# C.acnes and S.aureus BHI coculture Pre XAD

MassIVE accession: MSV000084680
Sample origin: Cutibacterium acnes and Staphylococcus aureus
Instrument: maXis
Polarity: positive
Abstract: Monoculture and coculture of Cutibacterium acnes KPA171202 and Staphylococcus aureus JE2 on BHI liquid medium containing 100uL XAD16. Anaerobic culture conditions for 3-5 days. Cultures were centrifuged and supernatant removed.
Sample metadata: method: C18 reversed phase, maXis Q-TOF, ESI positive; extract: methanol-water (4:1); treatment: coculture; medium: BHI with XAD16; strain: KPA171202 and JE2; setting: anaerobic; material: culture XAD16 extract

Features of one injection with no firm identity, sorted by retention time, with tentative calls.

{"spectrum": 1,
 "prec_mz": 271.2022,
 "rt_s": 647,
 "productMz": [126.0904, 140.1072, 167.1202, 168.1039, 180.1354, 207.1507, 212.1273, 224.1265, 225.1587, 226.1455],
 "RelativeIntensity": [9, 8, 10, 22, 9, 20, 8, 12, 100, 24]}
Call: Precursor loses C2H7N to 226.1455. Low-mass fragments fit 140.1072 C8H14NO+.

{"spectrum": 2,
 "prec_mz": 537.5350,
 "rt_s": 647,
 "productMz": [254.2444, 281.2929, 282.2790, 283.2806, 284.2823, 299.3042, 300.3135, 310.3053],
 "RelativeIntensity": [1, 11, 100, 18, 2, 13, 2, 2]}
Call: [M+H]+ of C34H68N2O2; a weak lead is N-[2-(hexadecanoylamino)ethyl]hexadecanamide, CCCCCCCCCCCCCCCC(=O)NCCNC(=O)CCCCCCCCCCCCCCC or something close to it. Likely class: Fatty Acyls. Confidence 0.68.
Chance of each structure for C34H68N2O2 [M+H]+: N-[2-(hexadecanoylamino)ethyl]hexadecanamide, CCCCCCCCCCCCCCCC(=O)NCCNC(=O)CCCCCCCCCCCCCCC: 68% | none of these: 32%
Peak assignments: 282.2790 = C18H36NO+

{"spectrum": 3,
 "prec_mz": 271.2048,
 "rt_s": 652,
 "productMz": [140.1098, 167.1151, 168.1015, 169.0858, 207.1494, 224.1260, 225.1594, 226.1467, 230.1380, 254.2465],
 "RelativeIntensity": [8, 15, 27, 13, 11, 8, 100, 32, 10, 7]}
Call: Precursor loses C2H7N to 226.1467.

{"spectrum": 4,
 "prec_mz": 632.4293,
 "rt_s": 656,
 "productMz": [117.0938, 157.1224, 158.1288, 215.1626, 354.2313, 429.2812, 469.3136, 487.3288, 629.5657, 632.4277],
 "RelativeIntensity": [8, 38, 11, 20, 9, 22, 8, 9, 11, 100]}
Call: Low-mass fragments fit 158.1288 C7H16N3O+, 157.1224 C9H17O2+.

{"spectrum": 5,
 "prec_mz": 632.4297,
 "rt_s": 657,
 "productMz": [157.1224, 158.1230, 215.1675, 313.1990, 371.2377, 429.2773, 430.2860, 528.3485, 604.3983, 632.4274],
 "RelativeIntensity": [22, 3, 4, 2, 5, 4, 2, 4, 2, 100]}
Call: Precursor loses C2H4 to 604.3983. Low-mass fragments fit 157.1224 C9H17O2+.

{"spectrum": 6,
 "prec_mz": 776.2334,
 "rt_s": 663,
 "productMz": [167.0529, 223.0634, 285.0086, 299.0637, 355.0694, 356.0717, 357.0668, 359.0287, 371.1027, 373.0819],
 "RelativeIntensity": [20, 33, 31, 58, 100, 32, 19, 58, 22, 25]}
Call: Likely siloxane background ion. Confidence 0.95.

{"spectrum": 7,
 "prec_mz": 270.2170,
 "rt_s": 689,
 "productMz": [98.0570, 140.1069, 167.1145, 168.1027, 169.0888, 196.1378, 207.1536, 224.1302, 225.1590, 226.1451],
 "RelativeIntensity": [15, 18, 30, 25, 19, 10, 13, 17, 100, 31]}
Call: C14H28N3O2+; most likely C14H27N3O2 as [M+H]+. No structure assigned. A better scan would help confirm this. Confidence 0.80.
Peak assignments: 225.1590 = C12H21N2O2+ | 168.1027 = C9H14NO2+ | 140.1069 = C8H14NO+

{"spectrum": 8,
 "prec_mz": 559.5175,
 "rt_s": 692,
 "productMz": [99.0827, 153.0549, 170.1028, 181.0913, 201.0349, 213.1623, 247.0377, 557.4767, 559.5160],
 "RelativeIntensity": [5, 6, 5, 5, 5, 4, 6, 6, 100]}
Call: Ion formula C34H68N2NaO2+; adduct and structure open. This ion alone may not settle the call.

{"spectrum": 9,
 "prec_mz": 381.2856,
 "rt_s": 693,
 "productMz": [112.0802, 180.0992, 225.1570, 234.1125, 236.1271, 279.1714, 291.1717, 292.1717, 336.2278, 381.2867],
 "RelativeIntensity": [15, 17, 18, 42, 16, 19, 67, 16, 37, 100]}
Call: Precursor loses C2H7N to 336.2278.

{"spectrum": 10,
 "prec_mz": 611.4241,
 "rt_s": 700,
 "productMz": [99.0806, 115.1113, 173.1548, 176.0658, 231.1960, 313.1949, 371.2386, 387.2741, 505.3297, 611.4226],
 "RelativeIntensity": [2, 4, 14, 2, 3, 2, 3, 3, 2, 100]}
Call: Low-mass fragments fit 115.1113 C7H15O+, 99.0806 C6H11O+.

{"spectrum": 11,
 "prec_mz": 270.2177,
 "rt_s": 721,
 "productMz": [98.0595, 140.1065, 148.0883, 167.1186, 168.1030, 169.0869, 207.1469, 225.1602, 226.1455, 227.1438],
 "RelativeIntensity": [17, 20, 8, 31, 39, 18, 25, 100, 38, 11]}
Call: Ion formula C14H28N3O2+; adduct and structure open. A better scan would help confirm this. Confidence 0.91.
Peak assignments: 225.1602 = C12H21N2O2+ | 167.1186 = C9H15N2O+ | 140.1065 = C8H14NO+ | 98.0595 = C5H8NO+

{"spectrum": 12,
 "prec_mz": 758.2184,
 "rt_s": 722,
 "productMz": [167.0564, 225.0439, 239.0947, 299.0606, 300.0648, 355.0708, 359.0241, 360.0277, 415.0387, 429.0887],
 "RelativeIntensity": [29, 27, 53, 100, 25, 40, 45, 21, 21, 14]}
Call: Low-mass fragments fit 167.0564 C6H7N4O2+.

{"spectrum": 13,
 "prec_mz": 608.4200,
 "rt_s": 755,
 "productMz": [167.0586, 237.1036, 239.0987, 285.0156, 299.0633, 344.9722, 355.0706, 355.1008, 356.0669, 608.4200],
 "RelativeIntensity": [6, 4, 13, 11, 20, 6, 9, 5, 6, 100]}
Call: Likely siloxane background ion. A better scan would help confirm this. Confidence 0.93.

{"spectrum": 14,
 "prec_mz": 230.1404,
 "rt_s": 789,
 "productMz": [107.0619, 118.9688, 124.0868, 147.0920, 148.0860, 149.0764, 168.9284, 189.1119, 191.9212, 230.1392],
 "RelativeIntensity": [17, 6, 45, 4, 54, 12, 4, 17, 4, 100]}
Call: Ion formula probably C12H16N5+. This ion alone may not settle the call. Confidence 0.58.
Peak assignments: 230.1392 = C12H16N5+ (precursor) | 148.0860 = C8H10N3+ | 147.0920 = C9H11N2+ | 124.0868 = C6H10N3+
